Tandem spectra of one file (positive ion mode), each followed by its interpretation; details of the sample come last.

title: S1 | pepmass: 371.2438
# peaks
[111.0417,5] (C6H7O2+),[125.0939,14] (C8H13O+),[127.1107,12] (C8H15O+)
[171.1011,22] (C9H15O3+),[189.1111,8] (C9H17O4+),[201.1096,5] (C10H17O4+)
[227.1247,13] (C12H19O4+),[273.1676,4] (C14H25O5+),[344.0837,4]
[371.2399,100] (precursor)
$$$$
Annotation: Ion formula probably C20H35O6+. This scan alone may not settle the call. Estimated probability 0.66. tR 5.5 min.

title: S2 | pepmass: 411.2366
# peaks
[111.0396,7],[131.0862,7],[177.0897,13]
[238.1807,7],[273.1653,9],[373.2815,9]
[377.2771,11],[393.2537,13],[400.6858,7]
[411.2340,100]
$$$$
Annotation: Ion formula C20H36NaO7+; adduct and structure open. Another ion of the same compound would help confirm this. tR 5.5 min.

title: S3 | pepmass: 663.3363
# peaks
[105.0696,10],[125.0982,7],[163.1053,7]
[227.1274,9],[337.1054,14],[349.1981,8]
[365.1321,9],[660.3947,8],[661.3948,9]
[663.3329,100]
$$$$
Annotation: Ion formula probably C33H52NaO12+. Another ion of the same compound would help confirm this. tR 5.5 min.

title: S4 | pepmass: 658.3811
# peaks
[97.0997,19] (C7H13+),[107.0898,20],[227.1264,100] (C12H19O4+)
[397.2189,56] (C21H33O7+),[415.2344,24] (C21H35O8+),[453.2483,92] (C24H37O8+)
[454.2459,25] (C23H36NO8+),[623.3395,88] (C33H51O11+),[624.3406,45] (C32H50NO11+)
[641.3521,23] (C33H53O12+)
$$$$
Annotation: Ion formula probably C33H56NO12+. This scan alone may not settle the call. Estimated probability 0.87. tR 5.5 min.

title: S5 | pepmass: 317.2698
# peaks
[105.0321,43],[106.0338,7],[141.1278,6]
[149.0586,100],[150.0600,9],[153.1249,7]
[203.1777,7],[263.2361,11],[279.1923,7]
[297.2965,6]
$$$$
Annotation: Ion formula probably C18H37O4+. tR 5.6 min.

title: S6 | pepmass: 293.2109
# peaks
[121.0609,10],[143.1020,10],[159.1139,11]
[163.1092,24] (C11H15O+),[201.1074,9],[205.1233,12] (C13H17O2+)
[223.1325,59] (C13H19O3+),[247.2061,11] (C17H27O+),[275.2013,17] (C18H27O2+)
[293.2095,100] (precursor)
$$$$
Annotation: Ion formula probably C18H29O3+. Estimated probability 0.58. tR 5.6 min.

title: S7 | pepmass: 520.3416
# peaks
[104.1064,8] (C5H14NO+),[117.0890,6] (C6H13O2+),[124.9991,10] (C2H6O4P+)
[163.0744,12] (C10H11O2+),[184.0720,26] (C5H15NO4P+),[221.1123,2]
[369.1351,2],[502.3248,4] (C26H49NO6P+),[503.3234,3]
[520.3384,100] (precursor)
$$$$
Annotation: Tentatively the lipid LPC 18:2 (C26H50NO7P, [M+H]+). Estimated probability 0.64. tR 5.6 min.

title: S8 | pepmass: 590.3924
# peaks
[138.0917,19] (C8H12NO+),[149.0572,20] (C9H9O2+),[231.1245,16]
[337.1037,14],[365.1370,19],[410.3242,100] (C24H44NO4+)
[411.3342,30],[429.3416,17],[571.3445,19]
[572.3741,26] (C30H54NO9+)
$$$$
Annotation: Ion formula probably C30H56NO10+. Estimated probability 0.58. tR 5.7 min.

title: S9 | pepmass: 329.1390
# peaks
[105.0330,25] (C7H5O+),[119.0474,14] (C8H7O+),[149.0581,100] (C9H9O2+)
[163.0748,23] (C10H11O2+),[181.1202,7] (C11H17O2+),[261.1827,6]
[275.1585,5],[293.2124,8],[311.1352,5]
[327.3428,7]
$$$$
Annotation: C19H21O5+; most likely C19H20O5 as [M+H]+. No structure assigned. Estimated probability 0.71. tR 5.7 min.

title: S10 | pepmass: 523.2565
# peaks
[101.0603,7] (C5H9O2+),[105.0329,34] (C7H5O+),[111.0433,11] (C6H7O2+)
[123.0425,9] (C7H7O2+),[177.0901,100] (C11H13O2+),[178.0921,16]
[201.1110,61] (C10H17O4+),[377.1950,61] (C21H29O6+),[378.1977,15]
[401.2145,18] (C20H33O8+)
$$$$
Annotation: Ion formula probably C27H39O10+. Estimated probability 0.84. tR 5.7 min.

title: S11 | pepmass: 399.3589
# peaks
[296.2927,100] (C19H38NO+),[297.2965,18],[298.3016,4]
[399.3552,11] (precursor)
$$$$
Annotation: Likely pendecamaine, CCCCCCCCCCCCCCCC(=O)NCCC[N+](C)(C)CC(=O)[O-] or a close isomer (C23H46N2O3, [M+H]+). Estimated probability 0.78. tR 5.7 min.
Ranked candidates for C23H46N2O3 [M+H]+: pendecamaine, CCCCCCCCCCCCCCCC(=O)NCCC[N+](C)(C)CC(=O)[O-]: 0.78 | something else: 0.22

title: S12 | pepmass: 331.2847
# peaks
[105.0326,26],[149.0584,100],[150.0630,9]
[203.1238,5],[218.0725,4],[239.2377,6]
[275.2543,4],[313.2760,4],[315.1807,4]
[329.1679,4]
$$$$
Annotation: Ion formula C19H39O4+; adduct and structure open. This scan alone may not settle the call. tR 5.8 min.

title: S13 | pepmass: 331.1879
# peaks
[105.0325,26] (C7H5O+),[149.0596,100] (C9H9O2+),[150.0615,8]
[171.1008,5] (C9H15O3+),[259.2507,5],[279.2419,4]
[297.2456,5],[313.2010,4],[329.0752,6]
[331.1861,98] (precursor)
$$$$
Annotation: Ion formula probably C18H28NaO4+. This scan alone may not settle the call. Estimated probability 0.69. tR 5.8 min.
Ranked candidates for C18H28O4 [M+Na]+: 2-(2-heptoxyethoxy)ethyl benzoate, CCCCCCCOCCOCCOC(=O)c1ccccc1: 0.24 | something else: 0.76

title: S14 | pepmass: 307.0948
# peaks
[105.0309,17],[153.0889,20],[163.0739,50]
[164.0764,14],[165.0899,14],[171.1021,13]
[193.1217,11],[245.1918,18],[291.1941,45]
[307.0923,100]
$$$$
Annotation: Ion formula probably C17H16NaO4+. tR 5.8 min.

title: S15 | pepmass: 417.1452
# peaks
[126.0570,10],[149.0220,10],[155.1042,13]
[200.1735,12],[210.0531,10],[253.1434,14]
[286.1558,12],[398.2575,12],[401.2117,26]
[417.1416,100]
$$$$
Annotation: Ion formula probably C20H27NaO6P+. Another ion of the same compound would help confirm this. tR 5.9 min.

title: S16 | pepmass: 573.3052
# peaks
[155.0115,12],[261.1074,9] (C8H22O7P+),[313.2723,100] (C19H37O3+)
[314.2747,32],[335.0781,11],[337.1012,18]
[393.2403,16] (C19H38O6P+),[401.2924,9],[537.2829,9] (C25H46O10P+)
[555.2933,19] (C25H48O11P+)
$$$$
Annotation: Probably LPI 16:0, C25H49O12P, as [M+H]+. Estimated probability 0.74. tR 5.9 min.

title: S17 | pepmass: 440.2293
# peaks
[105.0327,28] (C7H5O+),[177.0897,100] (C11H13O2+),[178.0924,10]
[205.1263,7],[247.1117,7],[301.1635,28] (C15H25O6+)
[302.1640,10],[345.2759,7],[357.1912,7]
[423.2002,8] (C22H31O8+)
$$$$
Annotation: Ion formula probably C22H34NO8+. This scan alone may not settle the call. Estimated probability 0.78. tR 5.9 min.

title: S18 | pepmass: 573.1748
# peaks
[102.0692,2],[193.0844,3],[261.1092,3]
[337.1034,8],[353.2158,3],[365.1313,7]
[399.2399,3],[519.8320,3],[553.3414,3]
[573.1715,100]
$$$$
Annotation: Ion formula C30H30NaO10+; adduct and structure open. Another ion of the same compound would help confirm this. tR 6.0 min.

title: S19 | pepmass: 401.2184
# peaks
[105.0330,8] (C7H5O+),[163.0742,21] (C10H11O2+),[199.0721,7] (C13H11O2+)
[201.1101,23] (C10H17O4+),[255.1573,7] (C14H23O4+),[273.1701,4] (C14H25O5+)
[299.1570,10],[300.1676,7],[399.2491,4]
[401.2164,100] (precursor)
$$$$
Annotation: Ion formula probably C20H33O8+. This scan alone may not settle the call. Estimated probability 0.80. tR 6.1 min.

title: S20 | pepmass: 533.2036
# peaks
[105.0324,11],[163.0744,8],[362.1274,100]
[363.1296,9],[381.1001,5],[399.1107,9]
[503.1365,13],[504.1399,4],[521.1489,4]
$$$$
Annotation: Tentatively C#CCN(Cc1cc2c(=O)[nH]c(C)nc2cc1C)c1ccc(C(=O)NC(CCc2nn[nH]n2)C(=O)O)c(F)c1 (C26H25FN8O4, [M+H]+). This scan alone may not settle the call. Estimated probability 0.65. tR 6.1 min.
Ranked candidates for C26H25FN8O4 [M+H]+: C#CCN(Cc1cc2c(=O)[nH]c(C)nc2cc1C)c1ccc(C(=O)NC(CCc2nn[nH]n2)C(=O)O)c(F)c1: 0.65 | something else: 0.35

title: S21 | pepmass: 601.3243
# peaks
[101.0582,7] (C5H9O2+),[111.0432,12] (C6H7O2+),[129.0539,4] (C6H9O3+)
[183.1008,2] (C10H15O3+),[201.1106,33] (C10H17O4+),[202.1145,4]
[365.1340,2],[401.2153,6] (C20H33O8+),[529.2631,2] (C26H41O11+)
[601.3213,100] (precursor)
$$$$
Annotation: Tentatively (AA-BD)3 cyclic, O=C1CCCCC(=O)OCCCCOC(=O)CCCCC(=O)OCCCCOC(=O)CCCCC(=O)OCCCCO1 (C30H48O12, [M+H]+). Estimated probability 0.63. tR 6.1 min.
Ranked candidates for C30H48O12 [M+H]+: (AA-BD)3 cyclic, O=C1CCCCC(=O)OCCCCOC(=O)CCCCC(=O)OCCCCOC(=O)CCCCC(=O)OCCCCO1: 0.63 | something else: 0.37

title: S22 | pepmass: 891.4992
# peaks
[111.0439,41] (C6H7O2+),[201.1102,90] (C10H17O4+),[273.1678,100] (C14H25O5+)
[401.2154,43] (C20H33O8+),[473.2741,69] (C24H41O9+),[601.3205,53] (C30H49O12+)
[801.4263,57] (C40H65O16+),[802.4345,32],[873.4846,81] (C44H73O17+)
[874.4873,38]
$$$$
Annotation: Ion formula probably C44H75O18+. Estimated probability 0.59. tR 6.1 min.

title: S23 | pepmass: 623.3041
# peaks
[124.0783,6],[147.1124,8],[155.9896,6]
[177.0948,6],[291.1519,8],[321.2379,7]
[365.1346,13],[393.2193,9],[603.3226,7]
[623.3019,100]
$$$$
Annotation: Ion formula probably C30H48NaO12+. Another ion of the same compound would help confirm this. tR 6.2 min.

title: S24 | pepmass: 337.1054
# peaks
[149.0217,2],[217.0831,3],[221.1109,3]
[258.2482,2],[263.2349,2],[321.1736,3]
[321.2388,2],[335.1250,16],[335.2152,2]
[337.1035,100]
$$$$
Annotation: Ion formula probably C18H18NaO5+. Another ion of the same compound would help confirm this. tR 6.2 min.

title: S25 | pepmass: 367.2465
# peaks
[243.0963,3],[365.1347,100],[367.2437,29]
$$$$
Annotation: Ion formula C19H36NaO5+; adduct and structure open. Another ion of the same compound would help confirm this. Much of the strong signal is not assigned to this ion. tR 6.3 min.

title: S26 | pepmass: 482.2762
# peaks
[105.0307,13],[142.1121,8],[143.1057,100] (C8H15O2+)
[144.1076,14],[177.0904,41] (C11H13O2+),[178.0938,7]
[271.1519,7] (C14H23O5+),[275.1501,8],[343.2097,7] (C18H31O6+)
[395.2009,12] (C21H31O7+)
$$$$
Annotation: Ion formula probably C25H40NO8+. Estimated probability 0.75. tR 6.3 min.

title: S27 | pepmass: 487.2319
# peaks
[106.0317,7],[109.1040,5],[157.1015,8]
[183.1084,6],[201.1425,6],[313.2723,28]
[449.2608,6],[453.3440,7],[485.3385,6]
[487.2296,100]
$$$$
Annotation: Ion formula probably C25H36NaO8+. Another ion of the same compound would help confirm this. tR 6.3 min.

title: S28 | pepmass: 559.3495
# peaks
[125.0943,40] (C8H13O+),[227.1254,77] (C12H19O4+),[371.2432,87] (C20H35O6+)
[372.2431,32],[397.2209,75] (C21H33O7+),[398.2207,27]
[415.2311,100] (C21H35O8+),[416.2329,38],[541.3381,70] (C29H49O9+)
[542.3374,32]
$$$$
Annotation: Ion formula probably C29H51O10+. tR 6.3 min.

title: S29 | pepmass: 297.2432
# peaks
[141.1273,15] (C9H17O+),[169.1578,29] (C11H21O+),[170.1602,7]
[183.1368,100] (C11H19O2+),[184.1402,14],[233.2262,6] (C17H29+)
[251.2353,74] (C17H31O+),[252.2401,14],[261.2199,6] (C18H29O+)
[279.2306,12] (C18H31O2+)
$$$$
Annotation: C18H33O3+; most likely C18H32O3 as [M+H]+. No structure assigned. Estimated probability 0.88. tR 6.4 min.

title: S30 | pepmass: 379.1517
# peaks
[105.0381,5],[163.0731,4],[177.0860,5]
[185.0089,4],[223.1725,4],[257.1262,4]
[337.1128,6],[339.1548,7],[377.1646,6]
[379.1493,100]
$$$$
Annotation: Ion formula probably C21H24NaO5+. Another ion of the same compound would help confirm this. tR 6.4 min.

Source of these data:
Organism or sample type: Homo sapiens
Mass spectrometer: maXis
Preparation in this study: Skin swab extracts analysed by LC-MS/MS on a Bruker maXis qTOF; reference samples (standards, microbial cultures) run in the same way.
Material: skin swab
Project: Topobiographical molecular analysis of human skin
